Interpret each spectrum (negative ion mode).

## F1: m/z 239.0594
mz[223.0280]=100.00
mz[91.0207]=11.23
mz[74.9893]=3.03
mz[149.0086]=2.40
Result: Ranked ion formulas (unconfirmed): C11H12ClN2O2- 0.64. If right, neutral C11H13ClN2O2, [M-H]-. Retention time: 81 s.

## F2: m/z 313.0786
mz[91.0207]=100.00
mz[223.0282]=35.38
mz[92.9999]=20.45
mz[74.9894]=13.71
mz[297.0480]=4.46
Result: Ranked ion formulas (unconfirmed): C14H18ClN2O2S- 0.27. Retention time: 86 s.

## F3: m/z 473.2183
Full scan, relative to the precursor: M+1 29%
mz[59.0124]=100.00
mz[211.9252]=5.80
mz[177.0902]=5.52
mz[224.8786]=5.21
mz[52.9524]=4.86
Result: Ion formula probably C26H33O8-. Retention time: 95 s.

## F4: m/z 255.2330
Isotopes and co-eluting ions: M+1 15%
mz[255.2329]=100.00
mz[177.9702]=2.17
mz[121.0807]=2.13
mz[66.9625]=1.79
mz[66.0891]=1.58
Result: The ion is C16H31O2-. Retention time: 106 s.

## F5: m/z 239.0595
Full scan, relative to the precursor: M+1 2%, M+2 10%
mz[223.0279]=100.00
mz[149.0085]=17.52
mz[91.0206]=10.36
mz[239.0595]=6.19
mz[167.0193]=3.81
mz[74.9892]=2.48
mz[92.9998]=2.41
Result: Ranked ion formulas (unconfirmed): C11H12ClN2O2- 0.18. Retention time: 114 s.

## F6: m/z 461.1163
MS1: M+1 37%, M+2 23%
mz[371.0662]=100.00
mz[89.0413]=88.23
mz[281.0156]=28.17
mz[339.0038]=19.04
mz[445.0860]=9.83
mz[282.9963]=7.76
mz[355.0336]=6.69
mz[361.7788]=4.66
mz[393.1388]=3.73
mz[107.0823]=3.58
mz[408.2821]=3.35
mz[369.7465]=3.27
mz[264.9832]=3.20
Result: Ranked ion formulas (unconfirmed): C25H19ClFN4O2- 0.15. Retention time: 119 s.

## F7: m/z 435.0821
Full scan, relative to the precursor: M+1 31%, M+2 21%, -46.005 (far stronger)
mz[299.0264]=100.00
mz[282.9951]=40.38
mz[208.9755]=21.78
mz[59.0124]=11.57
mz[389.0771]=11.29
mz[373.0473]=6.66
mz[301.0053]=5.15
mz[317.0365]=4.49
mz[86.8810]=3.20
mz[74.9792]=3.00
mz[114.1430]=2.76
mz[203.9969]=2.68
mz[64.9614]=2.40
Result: Losses from the precursor: CH2O2 to 389.0771. Ranked ion formulas (unconfirmed): C14H19N4O10S- 0.10. Retention time: 119 s.

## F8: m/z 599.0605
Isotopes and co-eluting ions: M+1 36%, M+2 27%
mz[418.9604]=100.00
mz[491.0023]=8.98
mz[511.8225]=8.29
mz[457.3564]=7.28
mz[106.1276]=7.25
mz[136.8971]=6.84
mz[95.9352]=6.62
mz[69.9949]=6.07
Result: Likely inorganic or metal-containing ion. Retention time: 120 s.

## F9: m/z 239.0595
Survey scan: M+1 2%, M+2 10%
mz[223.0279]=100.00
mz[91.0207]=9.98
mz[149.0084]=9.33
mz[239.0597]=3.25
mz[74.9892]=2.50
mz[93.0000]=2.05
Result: Ranked ion formulas (unconfirmed): C11H12ClN2O2- 0.16. Retention time: 123 s.

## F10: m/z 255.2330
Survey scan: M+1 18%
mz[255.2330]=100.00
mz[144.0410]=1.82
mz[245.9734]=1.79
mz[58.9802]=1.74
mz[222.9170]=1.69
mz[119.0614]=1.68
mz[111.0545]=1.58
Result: Ion formula probably C16H31O2-. Retention time: 123 s.

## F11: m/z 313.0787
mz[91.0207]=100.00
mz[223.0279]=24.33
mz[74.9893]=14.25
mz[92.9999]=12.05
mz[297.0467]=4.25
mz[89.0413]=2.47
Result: Ranked ion formulas (unconfirmed): C14H18ClN2O2S- 0.30. Retention time: 125 s.

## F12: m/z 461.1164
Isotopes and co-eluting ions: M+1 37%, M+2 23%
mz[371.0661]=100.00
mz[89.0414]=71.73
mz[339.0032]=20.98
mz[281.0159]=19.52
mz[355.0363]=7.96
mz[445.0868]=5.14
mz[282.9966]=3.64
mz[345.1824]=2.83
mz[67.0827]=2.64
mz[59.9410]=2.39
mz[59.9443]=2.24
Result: Ranked ion formulas (unconfirmed): C25H19ClFN4O2- 0.14. Retention time: 128 s.

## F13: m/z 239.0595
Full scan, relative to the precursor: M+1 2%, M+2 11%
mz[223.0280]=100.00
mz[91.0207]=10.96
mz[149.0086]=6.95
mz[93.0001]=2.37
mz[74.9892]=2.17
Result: Ranked ion formulas (unconfirmed): C11H12ClN2O2- 0.19. Retention time: 131 s.

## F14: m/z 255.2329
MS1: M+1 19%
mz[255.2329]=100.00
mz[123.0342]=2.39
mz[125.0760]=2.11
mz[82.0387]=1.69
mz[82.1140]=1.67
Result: Ion formula probably C16H31O2-. Retention time: 131 s.

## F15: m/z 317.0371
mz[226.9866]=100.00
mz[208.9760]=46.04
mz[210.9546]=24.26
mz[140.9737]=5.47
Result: Likely inorganic or metal-containing ion. Retention time: 132 s.

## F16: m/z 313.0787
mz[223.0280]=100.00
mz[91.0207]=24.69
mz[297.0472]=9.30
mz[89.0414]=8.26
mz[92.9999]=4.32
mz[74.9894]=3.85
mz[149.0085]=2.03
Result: Ranked ion formulas (unconfirmed): C14H18ClN2O2S- 0.23. Retention time: 133 s.

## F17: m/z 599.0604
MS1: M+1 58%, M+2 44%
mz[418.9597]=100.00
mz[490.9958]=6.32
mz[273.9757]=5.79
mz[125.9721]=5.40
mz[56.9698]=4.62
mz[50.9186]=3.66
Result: Likely inorganic or metal-containing ion. Retention time: 134 s.

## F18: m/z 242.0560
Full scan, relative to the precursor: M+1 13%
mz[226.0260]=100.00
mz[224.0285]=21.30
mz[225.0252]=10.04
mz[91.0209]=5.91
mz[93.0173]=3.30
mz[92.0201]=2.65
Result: Ranked ion formulas (unconfirmed): C12H8N3O3- 0.14. Retention time: 134 s.

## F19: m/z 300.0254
mz[283.9960]=100.00 C15H7ClNOS- (loss of CH4)
mz[300.0279]=36.79 precursor
mz[209.9758]=36.55
mz[262.0221]=11.57
mz[59.0361]=9.78
mz[173.0555]=9.47
Result: Ion formula probably C16H11ClNOS-. This scan alone may not settle the call. Retention time: 141 s.
Ranked candidates for C16H12ClNOS [M-H]-: CC1=C(C(=O)c2ccccc2)Sc2cc(Cl)ccc2N1 0.07; (7-chloro-1H-indol-3-yl)-(2-methylsulfanylphenyl)methanone, CSc1ccccc1C(=O)c1c[nH]c2c(Cl)cccc12 0.04; (4-chloro-1H-indol-3-yl)-(2-methylsulfanylphenyl)methanone, CSc1ccccc1C(=O)c1c[nH]c2cccc(Cl)c12 0.03; not listed 0.86

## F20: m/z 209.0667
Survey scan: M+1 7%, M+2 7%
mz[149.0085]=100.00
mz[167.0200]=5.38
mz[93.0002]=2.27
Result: Ranked ion formulas (unconfirmed): C6H8F3N4O- 0.74. If right, neutral C6H9F3N4O, [M-H]-. Retention time: 143 s.

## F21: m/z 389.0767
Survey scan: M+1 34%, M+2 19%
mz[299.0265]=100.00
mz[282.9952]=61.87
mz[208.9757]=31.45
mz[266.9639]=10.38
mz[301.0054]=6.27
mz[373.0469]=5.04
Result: Ranked ion formulas (unconfirmed): C13H17N4O8S- 0.25. Retention time: 144 s.

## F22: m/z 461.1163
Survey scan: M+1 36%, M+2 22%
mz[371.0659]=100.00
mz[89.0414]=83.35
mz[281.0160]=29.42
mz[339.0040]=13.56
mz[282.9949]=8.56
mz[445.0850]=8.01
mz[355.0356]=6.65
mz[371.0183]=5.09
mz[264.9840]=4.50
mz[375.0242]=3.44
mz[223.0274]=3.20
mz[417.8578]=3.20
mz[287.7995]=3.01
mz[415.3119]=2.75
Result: Ranked ion formulas (unconfirmed): C25H19ClFN4O2- 0.15. Retention time: 144 s.

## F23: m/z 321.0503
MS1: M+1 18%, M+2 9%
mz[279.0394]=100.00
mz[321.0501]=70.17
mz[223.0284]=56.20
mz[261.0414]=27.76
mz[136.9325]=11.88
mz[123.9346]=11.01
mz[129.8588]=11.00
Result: Losses from the precursor: C2H2O to 279.0394. Ranked ion formulas (unconfirmed): C10H14N2O8P- 0.16. Retention time: 148 s.

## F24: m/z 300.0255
mz[283.9952]=100.00 C15H7ClNOS- (loss of CH4)
mz[300.0240]=13.04 precursor
mz[267.9632]=7.81
mz[174.0509]=5.44
mz[230.8782]=5.03
mz[105.0579]=5.00
mz[176.9235]=4.81
mz[89.0756]=4.39
Result: Ion formula probably C16H11ClNOS-. Retention time: 150 s.

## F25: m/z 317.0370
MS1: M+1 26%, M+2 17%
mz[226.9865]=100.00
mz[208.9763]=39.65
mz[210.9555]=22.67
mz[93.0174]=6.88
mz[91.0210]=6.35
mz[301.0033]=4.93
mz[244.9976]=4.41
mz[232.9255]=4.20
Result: Likely inorganic or metal-containing ion. Retention time: 154 s.

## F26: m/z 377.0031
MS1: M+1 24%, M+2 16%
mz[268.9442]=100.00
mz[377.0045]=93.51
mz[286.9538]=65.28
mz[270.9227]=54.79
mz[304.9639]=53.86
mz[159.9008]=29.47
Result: Likely inorganic or metal-containing ion. Retention time: 154 s.

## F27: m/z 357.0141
mz[357.0147]=100.00 precursor
mz[149.0082]=29.81 C5H6FO2S-
mz[297.0482]=18.92 C11H7F6N2O- (loss of COS)
mz[204.8124]=12.99
mz[57.0880]=10.06
Result: Ion formula probably C12H7F6N2O2S-. Retention time: 155 s.
Ranked candidates for C12H8F6N2O2S [M-H]-: 4-[2,5-bis(2,2,2-trifluoroethoxy)phenyl]thiadiazole, FC(F)(F)COc1ccc(OCC(F)(F)F)c(-c2csnn2)c1 0.47; not listed 0.53

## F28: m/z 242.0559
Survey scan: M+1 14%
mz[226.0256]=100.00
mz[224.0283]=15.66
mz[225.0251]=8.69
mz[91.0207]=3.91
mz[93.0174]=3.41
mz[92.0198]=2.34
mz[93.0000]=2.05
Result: Ranked ion formulas (unconfirmed): C12H8N3O3- 0.12. Retention time: 155 s.

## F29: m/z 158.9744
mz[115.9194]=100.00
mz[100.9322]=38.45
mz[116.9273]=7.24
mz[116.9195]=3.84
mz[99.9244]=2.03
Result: Likely inorganic or metal-containing ion. Retention time: 158 s.

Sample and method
Source: Homo sapiens
Mass spectrometer: Thermo Scientific Q Exactive Orbitrap
Study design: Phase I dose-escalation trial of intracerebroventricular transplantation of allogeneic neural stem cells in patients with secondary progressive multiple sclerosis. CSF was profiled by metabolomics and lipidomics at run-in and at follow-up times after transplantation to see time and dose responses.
This injection: time: 1 month after transplantation; method: lipidomics negative mode; material: cerebrospinal fluid; treatment: intracerebroventricular transplantation of allogeneic neural stem cells; clinical group: secondary progressive multiple sclerosis
Project: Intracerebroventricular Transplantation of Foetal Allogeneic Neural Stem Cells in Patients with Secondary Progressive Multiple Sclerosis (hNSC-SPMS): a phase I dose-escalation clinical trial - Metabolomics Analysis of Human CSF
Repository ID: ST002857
